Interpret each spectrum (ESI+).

{"id": "F1", "parent_mz": 552.4798, "peakList": [[177.1127, 11], [222.1411, 8], [240.2794, 8], [265.1592, 13], [277.2359, 8, "C15H33O4+"], [283.1777, 15], [284.1770, 10], [328.3379, 9], [341.3373, 19], [491.4314, 11, "C28H59O6+ loss of C2H7NO"], [535.4517, 100, "C30H63O7+ loss of NH3"], [536.4567, 29], [537.4651, 27], [552.4814, 41, "precursor"]]}
Assignment: C30H66NO7+; most likely C30H62O7 as [M+NH4]+. No structure assigned. Likely class: Organooxygen compounds. A better scan would help confirm this. (p = 0.90). RT = 8.6 min.
Candidates for C30H62O7 [M+NH4]+, with the chance of each: 39% CCCCCCCCCCCCCCCCCCOCCOCCOCCOCCOCCOCCO | 61% none of these

{"id": "F2", "parent_mz": 640.5317, "peakList": [[133.0875, 33], [173.1503, 12], [177.1111, 18], [243.1767, 13], [297.3053, 12], [309.2801, 16, "C20H37O2+"], [341.3375, 14, "C22H45O2+"], [371.2262, 23, "C16H35O9+"], [397.3822, 12], [619.5873, 13], [622.5376, 13], [623.5080, 54, "C34H71O9+ loss of NH3"], [624.5026, 28, "C33H70NO9+ loss of CH4"], [640.5350, 100, "precursor"]]}
Assignment: Best ion formula, uncertain: C34H74NO9+. A better scan would help confirm this. (p = 0.73). RT = 8.6 min

{"id": "F3", "parent_mz": 508.4681, "peakList": [[211.1295, 26, "C12H19O3+"], [228.2312, 9, "C14H30NO+"], [263.2372, 10, "C18H31O+"], [264.2356, 6], [266.2445, 33, "C17H32NO+"], [270.2390, 17, "C16H32NO2+"], [280.2614, 46, "C18H34NO+"], [281.2646, 16], [284.2545, 11, "C17H34NO2+"], [298.2699, 21, "C18H36NO2+"], [301.2892, 7], [490.4596, 29, "C32H60NO2+ loss of H2O"], [491.4675, 12], [508.4697, 100, "precursor"]]}
Assignment: A weak lead: Cer 32:2;O2, C32H61NO3, [M+H]+. (p = 0.58). RT = 8.5 min

{"id": "F4", "parent_mz": 880.5361, "peakList": [[105.0300, 35], [165.0927, 27], [177.0889, 96, "C11H13O2+"], [341.2670, 40, "C20H37O4+"], [377.1939, 31, "C21H29O6+"], [449.3016, 22, "C30H41O3+"], [451.3542, 62, "C31H47O2+"], [452.3525, 35], [469.3683, 35, "C31H49O3+"], [470.3810, 27], [541.3802, 25], [563.3436, 29, "C28H51O11+"], [577.3007, 35, "C31H45O10+"], [880.5400, 100, "precursor"]]}
Assignment: Best ion formula, uncertain: C47H78NO14+. A better scan would help confirm this. (p = 0.79). RT = 8.6 min

{"id": "F5", "parent_mz": 391.2812, "peakList": [[105.0705, 8, "C8H9+"], [117.0654, 5], [121.0279, 11, "C7H5O2+"], [131.0843, 6, "C10H11+"], [145.1021, 5, "C11H13+"], [149.0223, 100, "C8H5O3+"], [150.0260, 7], [159.1174, 5, "C12H15+"], [167.0327, 26, "C8H7O4+"], [168.0357, 5], [247.2400, 5, "C18H31+"], [255.2085, 7, "C19H27+"], [279.1664, 6], [289.2867, 5, "C21H37+"]]}
Assignment: C24H39O4+; most likely C24H38O4 as [M+H]+. No structure assigned. (p = 0.85). RT = 8.5 min.
Candidates for C24H38O4 [M+H]+, with the chance of each: 26% Bis(2-ethylhexyl) terephthalate, CCCCC(CC)COC(=O)c1ccc(C(=O)OCC(CC)CCCC)cc1 | 12% dioctan-2-yl benzene-1,3-dicarboxylate, CCCCCCC(C)OC(=O)c1cccc(C(=O)OC(C)CCCCCC)c1 | 9% bis(2-ethylhexyl) benzene-1,3-dicarboxylate, CCCCC(CC)COC(=O)c1cccc(C(=O)OCC(CC)CCCC)c1 | 5% dioctyl benzene-1,3-dicarboxylate, CCCCCCCCOC(=O)c1cccc(C(=O)OCCCCCCCC)c1 | 48% none of these

{"id": "F6", "parent_mz": 343.1500, "peakList": [[105.0327, 50, "C7H5O+"], [106.0351, 7], [121.0973, 6], [125.0964, 7, "C8H13O+"], [149.0900, 7], [163.0743, 100, "C10H11O2+"], [164.0759, 21], [165.0773, 7], [227.1562, 7], [267.1629, 7], [293.1660, 8], [341.1544, 9], [341.2498, 8], [341.3196, 6]]}
Assignment: [M+H]+ of C20H22O5; best candidate, uncertain: Di(propylene glycol) dibenzoate, CC(COCC(C)OC(=O)c1ccccc1)OC(=O)c1ccccc1. A better scan would help confirm this. (p = 0.50). RT = 8.6 min.
Candidates for C20H22O5 [M+H]+, with the chance of each: 50% Di(propylene glycol) dibenzoate, CC(COCC(C)OC(=O)c1ccccc1)OC(=O)c1ccccc1 | 10% 3-(3-benzoyloxypropoxy)propyl benzoate, O=C(OCCCOCCCOC(=O)c1ccccc1)c1ccccc1 | 8% 2-(2-benzoyloxypropoxy)propyl benzoate, CC(COC(=O)c1ccccc1)OCC(C)OC(=O)c1ccccc1 | 32% none of these

{"id": "F7", "parent_mz": 885.4902, "peakList": [[111.0444, 7, "C6H7O2+"], [173.1644, 4], [177.0891, 11], [343.2730, 5], [509.3047, 5], [545.2357, 8], [564.3477, 5], [599.2935, 4, "C28H48NaO12+"], [622.3982, 4], [623.3062, 4], [763.4537, 5], [764.4570, 5], [865.6236, 4], [885.4991, 100, "precursor"]]}
Assignment: C47H74NaO14+; most likely C47H74O14 as [M+Na]+. No structure assigned. Another ion of the same compound would help confirm this. (p = 0.74). RT = 8.6 min

{"id": "F8", "parent_mz": 596.5052, "peakList": [[133.0865, 7], [134.0871, 8], [137.1316, 7, "C10H17+"], [177.1110, 16], [327.2014, 17, "C14H31O8+"], [341.3361, 7], [385.3657, 11], [447.4144, 7, "C30H55O2+"], [579.4774, 60, "C32H67O8+ loss of NH3"], [580.4882, 29], [581.4806, 9], [593.4455, 7], [593.5046, 7], [596.5057, 100, "precursor"]]}
Assignment: C32H70NO8+; most likely C32H66O8 as [M+NH4]+. No structure assigned. A better scan would help confirm this. (p = 0.90). RT = 8.6 min.
Candidates for C32H66O8 [M+NH4]+, with the chance of each: 38% CCCCCCCCCCCCCCCCCCOCCOCCOCCOCCOCCOCCOCCO | 62% none of these

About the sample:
Species: Homo sapiens
Acquired on: maXis
Preparation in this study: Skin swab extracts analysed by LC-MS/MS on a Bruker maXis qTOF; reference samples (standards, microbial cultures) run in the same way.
Material: skin swab
Title: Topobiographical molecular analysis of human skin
